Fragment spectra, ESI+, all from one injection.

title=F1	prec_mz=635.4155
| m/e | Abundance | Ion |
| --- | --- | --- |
| 109.099 | 277 | C8H13+ |
| 141.016 | 999 | C6H5O4+ |
| 163.145 | 318 | C12H19+ |
| 164.919 | 521 |  |
| 203.178 | 664 | C15H23+ |
| 217.193 | 310 | C16H25+ |
| 423.361 | 705 | C30H47O+ |
| 441.369 | 549 | C30H49O2+ (C6H10O7 lost) |
| 575.231 | 668 |  |
| 593.243 | 353 |  |
$$$$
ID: Ion C36H59O9+, likely [M+H]+ of C36H58O9; structure open. Estimated probability 0.85. RT = 5.8 min.
Candidates for C36H58O9 [M+H]+, with the chance of each: soyasapogenol B 3-O-beta-glucuronide, CC1(C)CC(O)C2(C)CCC3(C)C(=CCC4C5(C)CCC(OC6OC(C(=O)O)C(O)C(O)C6O)C(C)(CO)C5CCC43C)C2C1: 17%; none of these: 83%

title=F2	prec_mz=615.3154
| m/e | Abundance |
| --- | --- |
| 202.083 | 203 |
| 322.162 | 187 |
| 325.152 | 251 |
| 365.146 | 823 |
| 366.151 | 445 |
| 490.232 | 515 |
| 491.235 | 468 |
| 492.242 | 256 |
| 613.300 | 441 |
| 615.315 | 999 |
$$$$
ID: [M+Na]+ of C33H44N4O6; best candidate, uncertain: Urobilinogen, CCC1=C(C)C(Cc2[nH]c(Cc3[nH]c(CC4NC(=O)C(C)=C4CC)c(C)c3CCC(=O)O)c(CCC(=O)O)c2C)NC1=O. Likely class: Tetrapyrroles and derivatives. Estimated probability 0.61. RT = 4.1 min.
Candidates for C33H44N4O6 [M+Na]+, with the chance of each: Urobilinogen, CCC1=C(C)C(Cc2[nH]c(Cc3[nH]c(CC4NC(=O)C(C)=C4CC)c(C)c3CCC(=O)O)c(CCC(=O)O)c2C)NC1=O: 61%; CCC1=C(C)C(Cc2[nH]c(Cc3[nH]c(CC4NC(=O)C(CC)=C4C)c(C)c3CCC(=O)O)c(CCC(=O)O)c2C)NC1=O: 5%; none of these: 34%

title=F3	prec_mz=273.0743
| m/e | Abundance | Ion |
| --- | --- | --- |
| 95.047 | 374 | C6H7O+ (C9H6O4 lost) |
| 107.047 | 303 | C7H7O+ (C8H6O4 lost) |
| 123.042 | 999 | C7H7O2+ (C8H6O3 lost) |
| 151.037 | 395 | C8H7O3+ (C7H6O2 lost) |
| 153.016 | 278 | C7H5O4+ (C8H8O lost) |
| 179.032 | 413 | C9H7O4+ (C6H6O lost) |
| 225.053 | 256 | C14H9O3+ (CH4O2 lost) |
| 227.069 | 406 | C14H11O3+ (CH2O2 lost) |
| 255.063 | 250 | C15H11O4+ (H2O lost) |
| 273.074 | 94 | C15H13O5+ (precursor) |
$$$$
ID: [M+H]+ of C15H12O5; best candidate, uncertain: BIDD:ER0071, O=C1c2c(O)cc(O)cc2OCC1c1ccc(O)cc1. Likely class: Isoflavonoids. Estimated probability 0.51. RT = 4.2 min.
Candidates for C15H12O5 [M+H]+, with the chance of each: BIDD:ER0071, O=C1c2c(O)cc(O)cc2OCC1c1ccc(O)cc1: 51%; 6-Hydroxydihydrodaidzein, O=C1c2cc(O)c(O)cc2OCC1c1ccc(O)cc1: 18%; 8-Hydroxydihydrodaidzein, O=C1c2ccc(O)c(O)c2OCC1c1ccc(O)cc1: 5%; 7,8-dihydroxy-3-(4-hydroxyphenyl)-3,4-dihydrochromen-2-one, O=C1Oc2c(ccc(O)c2O)CC1c1ccc(O)cc1: 4%; none of these: 22%

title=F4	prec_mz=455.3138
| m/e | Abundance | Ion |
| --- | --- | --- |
| 133.099 | 349 | C10H13+ |
| 145.099 | 213 | C11H13+ |
| 159.114 | 226 | C12H15+ |
| 161.131 | 246 | C12H17+ |
| 171.115 | 259 | C13H15+ |
| 173.130 | 274 | C13H17+ |
| 175.147 | 281 | C13H19+ |
| 187.148 | 195 | C14H19+ |
| 413.265 | 999 | C26H37O4+ (C3H6 lost) |
| 414.273 | 213 |  |
$$$$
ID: Ion formula C29H43O4+; adduct and structure open. This scan alone may not settle the call. Estimated probability 0.96. RT = 5.6 min

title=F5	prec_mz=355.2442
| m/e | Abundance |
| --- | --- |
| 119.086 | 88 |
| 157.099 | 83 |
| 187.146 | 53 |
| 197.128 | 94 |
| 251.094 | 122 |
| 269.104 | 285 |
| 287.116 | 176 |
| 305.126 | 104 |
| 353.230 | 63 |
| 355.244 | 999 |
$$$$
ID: Best ion formula, uncertain: C20H35O5+. This scan alone may not settle the call. RT = 4.6 min

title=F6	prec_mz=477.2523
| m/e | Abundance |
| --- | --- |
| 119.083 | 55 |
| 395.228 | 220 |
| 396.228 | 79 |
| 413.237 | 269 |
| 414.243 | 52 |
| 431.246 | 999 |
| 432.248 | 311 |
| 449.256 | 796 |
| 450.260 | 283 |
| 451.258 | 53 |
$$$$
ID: Losses from the precursor: CO to 449.256, CH2O2 to 431.246, CH2O2 + H2O to 413.237. RT = 5.4 min

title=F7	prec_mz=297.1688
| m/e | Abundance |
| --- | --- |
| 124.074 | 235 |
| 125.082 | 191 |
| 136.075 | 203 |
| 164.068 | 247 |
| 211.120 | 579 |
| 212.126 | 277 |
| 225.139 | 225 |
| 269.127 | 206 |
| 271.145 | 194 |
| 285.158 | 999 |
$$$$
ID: Unassigned. RT = 4.1 min

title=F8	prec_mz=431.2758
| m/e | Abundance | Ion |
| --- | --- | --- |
| 93.067 | 55 |  |
| 133.098 | 77 |  |
| 134.025 | 76 |  |
| 145.099 | 145 |  |
| 147.118 | 96 |  |
| 149.130 | 55 | C11H17+ |
| 161.130 | 60 |  |
| 185.131 | 48 | C14H17+ |
| 355.262 | 106 | C24H35O2+ (H5NaO3 lost) |
| 431.276 | 999 | C24H40NaO5+ (precursor) |
$$$$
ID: Ion formula C24H40NaO5+; adduct and structure open. This scan alone may not settle the call. Estimated probability 0.91. RT = 5.0 min

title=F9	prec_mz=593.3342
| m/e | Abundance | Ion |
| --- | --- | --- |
| 124.075 | 36 |  |
| 180.100 | 999 | C10H14NO2+ |
| 181.104 | 117 |  |
| 303.169 | 418 |  |
| 304.172 | 76 |  |
| 305.182 | 37 |  |
| 343.163 | 22 |  |
| 345.176 | 28 |  |
| 470.267 | 32 |  |
$$$$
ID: [M+H]+ of C33H44N4O6; best candidate, uncertain: Urobilinogen, CCC1=C(C)C(Cc2[nH]c(Cc3[nH]c(CC4NC(=O)C(C)=C4CC)c(C)c3CCC(=O)O)c(CCC(=O)O)c2C)NC1=O. Likely class: Tetrapyrroles and derivatives. Estimated probability 0.65. RT = 5.3 min.
Candidates for C33H44N4O6 [M+H]+, with the chance of each: Urobilinogen, CCC1=C(C)C(Cc2[nH]c(Cc3[nH]c(CC4NC(=O)C(C)=C4CC)c(C)c3CCC(=O)O)c(CCC(=O)O)c2C)NC1=O: 65%; CCC1=C(C)C(Cc2[nH]c(Cc3[nH]c(CC4NC(=O)C(CC)=C4C)c(C)c3CCC(=O)O)c(CCC(=O)O)c2C)NC1=O: 6%; none of these: 29%

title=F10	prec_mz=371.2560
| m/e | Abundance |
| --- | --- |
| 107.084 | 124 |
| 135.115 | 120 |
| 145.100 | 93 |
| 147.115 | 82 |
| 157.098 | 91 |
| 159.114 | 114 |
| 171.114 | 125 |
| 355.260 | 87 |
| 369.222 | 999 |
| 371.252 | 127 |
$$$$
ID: Ion formula C24H35O3+; adduct and structure open. Much of the strong signal is not assigned to this ion. RT = 4.5 min

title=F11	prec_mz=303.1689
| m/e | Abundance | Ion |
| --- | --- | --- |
| 124.074 | 64 | C7H10NO+ (C10H13NO2 lost) |
| 148.075 | 81 | C9H10NO+ (C8H13NO2 lost) |
| 166.084 | 130 | C9H12NO2+ (C8H11NO lost) |
| 215.115 | 196 | C13H15N2O+ (C4H8O2 lost) |
| 228.124 | 108 |  |
| 229.130 | 106 | C14H17N2O+ (C3H6O2 lost) |
| 230.139 | 151 |  |
| 243.148 | 999 | C15H19N2O+ (C2H4O2 lost) |
| 244.151 | 161 |  |
| 303.169 | 243 | C17H23N2O3+ (precursor) |
$$$$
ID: Tentatively CCC1=C(C)C(=O)NC1=Cc1[nH]c(C)c(CCC(=O)O)c1C or a related isomer (C17H22N2O3, [M+H]+). Likely class: Tetrapyrroles and derivatives. Estimated probability 0.51. RT = 4.8 min.
Candidates for C17H22N2O3 [M+H]+, with the chance of each: CCC1=C(C)C(=O)NC1=Cc1[nH]c(C)c(CCC(=O)O)c1C: 20%; CCC1=C(CC)C(=Cc2[nH]cc(CCC(=O)O)c2C)NC1=O: 4%; CCC1=C(C)C(=O)NC1=Cc1cc(C)c(CCCC(=O)O)[nH]1: 3%; none of these: 73%

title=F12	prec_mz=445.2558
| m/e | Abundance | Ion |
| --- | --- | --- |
| 135.080 | 25 | C9H11O+ |
| 157.100 | 18 | C12H13+ |
| 173.130 | 19 |  |
| 174.097 | 18 |  |
| 378.270 | 20 |  |
| 427.244 | 389 | C24H36NaO5+ (H2O lost) |
| 428.245 | 106 |  |
| 429.245 | 27 |  |
| 443.299 | 17 |  |
| 445.255 | 999 | C24H38NaO6+ (precursor) |
$$$$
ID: Ion C24H38NaO6+, likely [M+Na]+ of C24H38O6; structure open. Estimated probability 0.89. RT = 5.1 min

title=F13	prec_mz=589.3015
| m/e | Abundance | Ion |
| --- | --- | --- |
| 299.138 | 248 |  |
| 348.206 | 88 |  |
| 392.194 | 62 |  |
| 406.214 | 79 |  |
| 421.235 | 79 |  |
| 464.217 | 400 |  |
| 465.223 | 305 | C28H33O6+ (C5H8N4 lost) |
| 466.232 | 999 |  |
| 467.236 | 309 |  |
| 589.299 | 115 | C33H41N4O6+ (precursor) |
$$$$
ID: Ion C33H41N4O6+, likely [M+H]+ of C33H40N4O6; structure open. Likely class: Tetrapyrroles and derivatives. Estimated probability 0.85. RT = 4.6 min.
Candidates for C33H40N4O6 [M+H]+, with the chance of each: CC=C1C(=CC2=NC(=Cc3[nH]c(CC4NC(=O)C(CC)=C4C)c(C)c3CCC(=O)O)C(CCC(=O)O)=C2C)NC(=O)C1C (in silico): 13%; none of these: 87%

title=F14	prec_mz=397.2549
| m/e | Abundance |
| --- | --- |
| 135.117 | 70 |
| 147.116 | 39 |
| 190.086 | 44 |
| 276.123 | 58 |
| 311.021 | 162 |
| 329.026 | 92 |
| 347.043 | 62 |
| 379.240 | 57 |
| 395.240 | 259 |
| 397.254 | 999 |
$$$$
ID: Losses from the precursor: H2O to 379.240. Low-mass fragments fit 147.116 C11H15+, 135.117 C10H15+. RT = 4.1 min

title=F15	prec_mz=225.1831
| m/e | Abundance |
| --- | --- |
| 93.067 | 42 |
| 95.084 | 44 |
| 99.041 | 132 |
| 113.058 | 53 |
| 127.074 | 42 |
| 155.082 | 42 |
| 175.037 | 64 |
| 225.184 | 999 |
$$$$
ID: Ion formula C14H25O2+; adduct and structure open. This scan alone may not settle the call. RT = 5.7 min

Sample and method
Source: Mus musculus
Instrument: maXis
Sample: time: day 10; method: C18 reverse phase, positive ESI, Bruker maXis Impact; extract: 50% methanol; material: feces; sex: female; treatment: Salmonella infection; health: healthy
Data set: SEED - Mouse Fecal Samples
Repository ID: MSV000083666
